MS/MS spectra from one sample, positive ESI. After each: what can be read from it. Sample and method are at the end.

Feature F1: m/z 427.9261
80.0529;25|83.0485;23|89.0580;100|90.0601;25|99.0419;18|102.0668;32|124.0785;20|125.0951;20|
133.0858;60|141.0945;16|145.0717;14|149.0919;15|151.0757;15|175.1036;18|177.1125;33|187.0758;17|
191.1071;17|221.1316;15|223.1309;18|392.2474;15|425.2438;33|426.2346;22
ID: Low-mass fragments fit 151.0757 C9H11O2+, 149.0919 C5H13N2O3+, 133.0858 C6H13O3+. Observed at 204 s.

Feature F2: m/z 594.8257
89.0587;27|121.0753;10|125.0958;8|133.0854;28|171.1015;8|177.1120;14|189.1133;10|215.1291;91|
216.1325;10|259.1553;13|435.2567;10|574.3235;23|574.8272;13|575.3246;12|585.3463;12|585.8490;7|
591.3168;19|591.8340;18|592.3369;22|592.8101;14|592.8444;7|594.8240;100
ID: Low-mass fragments fit 171.1015 C9H15O3+, 125.0958 C8H13O+, 121.0753 C7H9N2+. Observed at 238 s.

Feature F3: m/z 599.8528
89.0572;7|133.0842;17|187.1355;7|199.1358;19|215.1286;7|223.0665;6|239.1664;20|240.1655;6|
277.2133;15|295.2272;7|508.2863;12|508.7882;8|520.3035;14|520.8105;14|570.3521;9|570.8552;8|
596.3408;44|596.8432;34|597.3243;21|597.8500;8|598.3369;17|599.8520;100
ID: Precursor loses C3H9NO2 to 508.7882. Observed at 261 s.

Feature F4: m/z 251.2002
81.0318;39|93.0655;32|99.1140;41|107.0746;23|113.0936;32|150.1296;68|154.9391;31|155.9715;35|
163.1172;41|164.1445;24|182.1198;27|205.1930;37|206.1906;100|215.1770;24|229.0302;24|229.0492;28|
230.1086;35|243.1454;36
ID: Ion formula probably C16H27O2+. Another ion of the same compound would help confirm this. Much of the strong signal is not assigned to this ion. Observed at 350 s.

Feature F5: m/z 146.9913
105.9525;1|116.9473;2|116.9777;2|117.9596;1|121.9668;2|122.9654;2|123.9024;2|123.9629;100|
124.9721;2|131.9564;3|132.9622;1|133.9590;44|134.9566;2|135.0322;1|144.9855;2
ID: Likely inorganic or metal-containing ion. Confidence 0.80. Observed at 617 s.
